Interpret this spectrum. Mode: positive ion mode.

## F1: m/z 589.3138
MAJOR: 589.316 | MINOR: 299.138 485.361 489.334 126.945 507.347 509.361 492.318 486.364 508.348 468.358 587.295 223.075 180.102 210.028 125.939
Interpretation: Ion formula probably C34H46NaO7+. Another ion of the same compound would help confirm this. RT = 417 s

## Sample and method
Species: Acinonyx jubatus
Mass spectrometer: maXis
This injection: method: C18 positive ESI maXis; material: feces; treatment: diet change to new meat diet; health: healthy; time: Pre-transition
Data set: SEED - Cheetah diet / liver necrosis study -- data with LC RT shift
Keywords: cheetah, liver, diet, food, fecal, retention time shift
